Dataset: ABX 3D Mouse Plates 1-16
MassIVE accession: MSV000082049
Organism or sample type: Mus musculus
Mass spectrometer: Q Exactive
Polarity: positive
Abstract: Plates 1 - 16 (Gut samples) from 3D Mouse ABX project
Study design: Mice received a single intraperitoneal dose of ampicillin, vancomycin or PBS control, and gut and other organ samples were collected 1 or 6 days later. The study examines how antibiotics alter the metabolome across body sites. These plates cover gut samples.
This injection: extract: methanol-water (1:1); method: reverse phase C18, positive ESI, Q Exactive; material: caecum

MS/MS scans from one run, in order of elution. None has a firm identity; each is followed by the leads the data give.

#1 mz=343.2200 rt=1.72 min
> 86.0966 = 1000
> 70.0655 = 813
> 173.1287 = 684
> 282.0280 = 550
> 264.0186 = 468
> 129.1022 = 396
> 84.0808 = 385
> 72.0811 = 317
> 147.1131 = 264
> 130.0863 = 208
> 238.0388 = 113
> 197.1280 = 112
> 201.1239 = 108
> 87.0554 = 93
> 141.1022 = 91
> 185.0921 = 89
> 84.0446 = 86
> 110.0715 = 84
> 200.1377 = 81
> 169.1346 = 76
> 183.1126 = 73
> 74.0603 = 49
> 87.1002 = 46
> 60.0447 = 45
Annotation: Low-mass fragments fit 173.1287 C8H17N2O2+, 147.1131 C6H15N2O2+, 141.1022 C7H13N2O+, 130.0863 C6H12NO2+, 129.1022 C6H13N2O+, 110.0715 C5H8N3+, 87.0554 C3H7N2O+, 86.0966 C5H12N+, 84.0808 C5H10N+, 84.0446 C4H6NO+, 72.0811 C4H10N+, 70.0655 C4H8N+.

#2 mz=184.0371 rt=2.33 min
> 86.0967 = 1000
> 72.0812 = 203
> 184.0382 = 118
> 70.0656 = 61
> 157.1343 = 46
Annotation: The ion is C9H7NNaO2+. This ion alone may not settle the call. Much of the strong signal is not assigned to this ion.

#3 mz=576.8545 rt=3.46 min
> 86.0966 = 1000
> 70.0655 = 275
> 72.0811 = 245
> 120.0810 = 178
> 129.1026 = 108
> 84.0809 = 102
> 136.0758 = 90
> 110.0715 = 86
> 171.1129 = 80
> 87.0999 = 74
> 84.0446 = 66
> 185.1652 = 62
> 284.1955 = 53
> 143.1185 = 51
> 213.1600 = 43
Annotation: Low-mass fragments fit 171.1129 C8H15N2O2+, 143.1185 C7H15N2O+, 136.0758 C8H10NO+, 129.1026 C6H13N2O+, 120.0810 C8H10N+, 110.0715 C5H8N3+, 86.0966 C5H12N+, 84.0809 C5H10N+, 84.0446 C4H6NO+, 72.0811 C4H10N+, 70.0655 C4H8N+.

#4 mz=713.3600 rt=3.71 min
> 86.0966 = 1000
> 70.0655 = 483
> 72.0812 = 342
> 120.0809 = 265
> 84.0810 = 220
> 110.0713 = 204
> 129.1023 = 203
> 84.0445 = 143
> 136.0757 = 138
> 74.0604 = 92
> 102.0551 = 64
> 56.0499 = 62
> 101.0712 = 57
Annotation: Low-mass fragments fit 136.0757 C8H10NO+, 129.1023 C6H13N2O+, 120.0809 C8H10N+, 110.0713 C5H8N3+, 102.0551 C4H8NO2+, 101.0712 C4H9N2O+, 86.0966 C5H12N+, 84.0810 C5H10N+, 84.0445 C4H6NO+, 74.0604 C3H8NO+, 72.0812 C4H10N+, 70.0655 C4H8N+, 56.0499 C3H6N+.

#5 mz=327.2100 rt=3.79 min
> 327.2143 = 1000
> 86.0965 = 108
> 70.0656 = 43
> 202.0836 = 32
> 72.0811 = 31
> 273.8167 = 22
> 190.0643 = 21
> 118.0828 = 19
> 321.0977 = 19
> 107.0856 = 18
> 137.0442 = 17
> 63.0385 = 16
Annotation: Ranked ion formulas (unconfirmed): C17H31N2O2S+, score 0.28. Low-mass fragments fit 107.0856 C8H11+, 86.0965 C5H12N+, 72.0811 C4H10N+, 70.0656 C4H8N+.

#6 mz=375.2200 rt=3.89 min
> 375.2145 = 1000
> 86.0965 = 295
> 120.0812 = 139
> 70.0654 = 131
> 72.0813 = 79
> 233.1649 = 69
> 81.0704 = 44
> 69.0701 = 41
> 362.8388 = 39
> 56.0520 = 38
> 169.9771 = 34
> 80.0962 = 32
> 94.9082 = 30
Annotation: Low-mass fragments fit 120.0812 C8H10N+, 86.0965 C5H12N+, 81.0704 C6H9+, 72.0813 C4H10N+, 70.0654 C4H8N+, 69.0701 C5H9+.

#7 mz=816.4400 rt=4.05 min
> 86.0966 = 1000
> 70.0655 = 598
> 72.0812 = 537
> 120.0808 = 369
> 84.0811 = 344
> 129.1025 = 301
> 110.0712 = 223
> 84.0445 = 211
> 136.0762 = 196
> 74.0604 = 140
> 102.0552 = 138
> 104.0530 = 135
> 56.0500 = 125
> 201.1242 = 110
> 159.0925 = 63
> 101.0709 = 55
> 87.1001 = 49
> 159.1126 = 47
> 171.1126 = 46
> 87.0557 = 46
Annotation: Low-mass fragments fit 159.0925 C10H11N2+, 136.0762 C8H10NO+, 129.1025 C6H13N2O+, 120.0808 C8H10N+, 110.0712 C5H8N3+, 102.0552 C4H8NO2+, 101.0709 C4H9N2O+, 86.0966 C5H12N+, 84.0811 C5H10N+, 84.0445 C4H6NO+, 74.0604 C3H8NO+, 72.0812 C4H10N+, 70.0655 C4H8N+, 56.0500 C3H6N+.

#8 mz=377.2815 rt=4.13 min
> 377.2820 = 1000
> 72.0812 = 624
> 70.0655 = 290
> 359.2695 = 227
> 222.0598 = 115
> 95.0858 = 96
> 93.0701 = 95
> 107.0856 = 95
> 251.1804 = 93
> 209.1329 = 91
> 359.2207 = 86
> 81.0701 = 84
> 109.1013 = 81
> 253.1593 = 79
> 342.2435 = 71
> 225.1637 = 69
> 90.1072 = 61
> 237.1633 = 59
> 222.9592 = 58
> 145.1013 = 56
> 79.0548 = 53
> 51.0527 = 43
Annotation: Ion formula probably C22H37N2O3+. This scan alone may not settle the call.
Peaks:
70.0655 C4H8N+
72.0812 C4H10N+
79.0548 C6H7+
81.0701 C6H9+
93.0701 C7H9+
95.0858 C7H11+
107.0856 C8H11+
109.1013 C8H13+
145.1013 C11H13+
251.1804 C19H23+
342.2435 C22H32NO2+ loss of H2O + NH3
359.2695 C22H35N2O2+ loss of H2O
377.2820 C22H37N2O3+ (precursor)

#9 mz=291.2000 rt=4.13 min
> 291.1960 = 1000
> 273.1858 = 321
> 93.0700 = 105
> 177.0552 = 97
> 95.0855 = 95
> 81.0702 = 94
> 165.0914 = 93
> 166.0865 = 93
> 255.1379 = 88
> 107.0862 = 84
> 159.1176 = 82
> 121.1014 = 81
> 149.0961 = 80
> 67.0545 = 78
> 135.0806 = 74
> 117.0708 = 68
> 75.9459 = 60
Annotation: Low-mass fragments fit 81.0702 C6H9+, 67.0545 C5H7+.

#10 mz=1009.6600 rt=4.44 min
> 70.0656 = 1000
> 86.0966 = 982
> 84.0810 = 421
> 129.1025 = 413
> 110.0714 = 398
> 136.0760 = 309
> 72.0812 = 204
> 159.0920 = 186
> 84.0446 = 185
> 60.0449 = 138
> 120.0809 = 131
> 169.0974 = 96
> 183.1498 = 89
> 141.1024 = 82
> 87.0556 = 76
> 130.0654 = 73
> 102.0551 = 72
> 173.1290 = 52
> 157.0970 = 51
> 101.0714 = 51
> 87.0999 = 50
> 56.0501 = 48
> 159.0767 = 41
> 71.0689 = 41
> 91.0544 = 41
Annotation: Low-mass fragments fit 173.1290 C8H17N2O2+, 169.0974 C8H13N2O2+, 159.0920 C10H11N2+, 141.1024 C7H13N2O+, 136.0760 C8H10NO+, 130.0654 C9H8N+, 129.1025 C6H13N2O+, 120.0809 C8H10N+, 110.0714 C5H8N3+, 102.0551 C4H8NO2+, 101.0714 C4H9N2O+, 87.0556 C3H7N2O+, 86.0966 C5H12N+, 84.0810 C5H10N+, 84.0446 C4H6NO+, 72.0812 C4H10N+, 70.0656 C4H8N+, 60.0449 C2H6NO+.

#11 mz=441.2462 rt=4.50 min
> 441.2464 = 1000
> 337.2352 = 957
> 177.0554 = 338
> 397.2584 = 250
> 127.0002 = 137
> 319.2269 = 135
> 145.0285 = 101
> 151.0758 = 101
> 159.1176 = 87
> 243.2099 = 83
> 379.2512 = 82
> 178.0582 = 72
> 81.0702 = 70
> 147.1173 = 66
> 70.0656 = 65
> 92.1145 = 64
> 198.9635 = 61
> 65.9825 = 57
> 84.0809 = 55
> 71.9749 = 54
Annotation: Likely formula C21H38O8 ([M+Na]+, ion C21H38NaO8+).
Peaks:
81.0702 C6H9+
127.0002 C3H4NaO4+
145.0285 C9H5O2+
147.1173 C11H15+
151.0758 C9H11O2+
159.1176 C12H15+
177.0554 C10H9O3+
319.2269 C20H31O3+
337.2352 C18H34NaO4+
441.2464 C21H38NaO8+ (precursor)

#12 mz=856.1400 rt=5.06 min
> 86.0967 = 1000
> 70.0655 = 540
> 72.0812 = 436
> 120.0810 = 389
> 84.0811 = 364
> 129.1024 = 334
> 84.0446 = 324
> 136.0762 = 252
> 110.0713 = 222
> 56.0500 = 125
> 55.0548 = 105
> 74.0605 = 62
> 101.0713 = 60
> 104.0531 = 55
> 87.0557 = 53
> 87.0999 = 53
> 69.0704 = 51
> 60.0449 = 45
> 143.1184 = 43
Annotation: Low-mass fragments fit 136.0762 C8H10NO+, 129.1024 C6H13N2O+, 120.0810 C8H10N+, 110.0713 C5H8N3+, 101.0713 C4H9N2O+, 87.0557 C3H7N2O+, 86.0967 C5H12N+, 84.0811 C5H10N+, 84.0446 C4H6NO+, 74.0605 C3H8NO+, 72.0812 C4H10N+, 70.0655 C4H8N+, 69.0704 C5H9+, 56.0500 C3H6N+, 55.0548 C4H7+.

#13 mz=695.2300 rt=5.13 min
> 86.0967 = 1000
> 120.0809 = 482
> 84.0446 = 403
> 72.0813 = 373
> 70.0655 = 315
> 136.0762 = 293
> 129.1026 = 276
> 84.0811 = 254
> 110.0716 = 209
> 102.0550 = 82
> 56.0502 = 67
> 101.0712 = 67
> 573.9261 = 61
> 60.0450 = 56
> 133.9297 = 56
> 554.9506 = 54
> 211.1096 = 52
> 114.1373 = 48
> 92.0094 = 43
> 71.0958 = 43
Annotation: Low-mass fragments fit 136.0762 C8H10NO+, 129.1026 C6H13N2O+, 120.0809 C8H10N+, 110.0716 C5H8N3+, 102.0550 C4H8NO2+, 101.0712 C4H9N2O+, 86.0967 C5H12N+, 84.0811 C5H10N+, 84.0446 C4H6NO+, 72.0813 C4H10N+, 70.0655 C4H8N+, 60.0450 C2H6NO+, 56.0502 C3H6N+.

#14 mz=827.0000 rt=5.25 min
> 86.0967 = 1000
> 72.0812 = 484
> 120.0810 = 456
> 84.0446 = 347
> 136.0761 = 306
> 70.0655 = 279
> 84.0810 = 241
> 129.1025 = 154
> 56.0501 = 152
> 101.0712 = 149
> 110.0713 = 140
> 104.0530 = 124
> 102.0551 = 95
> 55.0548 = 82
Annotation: Low-mass fragments fit 136.0761 C8H10NO+, 129.1025 C6H13N2O+, 120.0810 C8H10N+, 110.0713 C5H8N3+, 102.0551 C4H8NO2+, 101.0712 C4H9N2O+, 86.0967 C5H12N+, 84.0810 C5H10N+, 84.0446 C4H6NO+, 72.0812 C4H10N+, 70.0655 C4H8N+, 56.0501 C3H6N+, 55.0548 C4H7+.

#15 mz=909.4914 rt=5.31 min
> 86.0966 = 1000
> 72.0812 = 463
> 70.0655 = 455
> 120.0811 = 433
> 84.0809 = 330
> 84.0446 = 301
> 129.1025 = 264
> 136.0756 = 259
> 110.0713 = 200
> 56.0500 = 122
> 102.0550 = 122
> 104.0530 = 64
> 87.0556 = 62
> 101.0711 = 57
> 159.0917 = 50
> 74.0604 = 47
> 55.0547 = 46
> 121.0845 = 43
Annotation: Low-mass fragments fit 159.0917 C10H11N2+, 136.0756 C8H10NO+, 129.1025 C6H13N2O+, 120.0811 C8H10N+, 110.0713 C5H8N3+, 102.0550 C4H8NO2+, 101.0711 C4H9N2O+, 87.0556 C3H7N2O+, 86.0966 C5H12N+, 84.0809 C5H10N+, 84.0446 C4H6NO+, 72.0812 C4H10N+, 70.0655 C4H8N+, 56.0500 C3H6N+.

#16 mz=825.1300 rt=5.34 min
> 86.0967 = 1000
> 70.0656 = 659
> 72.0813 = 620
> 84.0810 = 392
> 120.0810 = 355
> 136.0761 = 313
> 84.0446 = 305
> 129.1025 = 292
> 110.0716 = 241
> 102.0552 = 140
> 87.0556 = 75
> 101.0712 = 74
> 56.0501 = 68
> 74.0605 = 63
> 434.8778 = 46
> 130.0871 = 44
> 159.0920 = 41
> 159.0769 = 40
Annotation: Low-mass fragments fit 136.0761 C8H10NO+, 129.1025 C6H13N2O+, 120.0810 C8H10N+, 110.0716 C5H8N3+, 102.0552 C4H8NO2+, 101.0712 C4H9N2O+, 87.0556 C3H7N2O+, 86.0967 C5H12N+, 84.0810 C5H10N+, 84.0446 C4H6NO+, 74.0605 C3H8NO+, 72.0813 C4H10N+, 70.0656 C4H8N+, 56.0501 C3H6N+.

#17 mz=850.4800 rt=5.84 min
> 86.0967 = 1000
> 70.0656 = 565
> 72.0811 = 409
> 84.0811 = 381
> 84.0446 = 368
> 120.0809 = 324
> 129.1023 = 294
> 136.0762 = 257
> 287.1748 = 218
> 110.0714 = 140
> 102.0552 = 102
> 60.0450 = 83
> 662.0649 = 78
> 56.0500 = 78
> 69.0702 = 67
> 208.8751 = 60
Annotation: Low-mass fragments fit 136.0762 C8H10NO+, 129.1023 C6H13N2O+, 120.0809 C8H10N+, 110.0714 C5H8N3+, 102.0552 C4H8NO2+, 86.0967 C5H12N+, 84.0811 C5H10N+, 84.0446 C4H6NO+, 72.0811 C4H10N+, 70.0656 C4H8N+, 69.0702 C5H9+, 60.0450 C2H6NO+, 56.0500 C3H6N+.

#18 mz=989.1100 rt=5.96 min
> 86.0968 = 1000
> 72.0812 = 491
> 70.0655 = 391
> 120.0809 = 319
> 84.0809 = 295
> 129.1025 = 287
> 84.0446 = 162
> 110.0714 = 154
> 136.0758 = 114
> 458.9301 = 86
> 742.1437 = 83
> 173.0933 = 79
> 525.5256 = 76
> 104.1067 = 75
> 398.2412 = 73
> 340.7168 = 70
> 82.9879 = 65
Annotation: Low-mass fragments fit 136.0758 C8H10NO+, 129.1025 C6H13N2O+, 120.0809 C8H10N+, 110.0714 C5H8N3+, 104.1067 C5H14NO+, 86.0968 C5H12N+, 84.0809 C5H10N+, 84.0446 C4H6NO+, 72.0812 C4H10N+, 70.0655 C4H8N+.
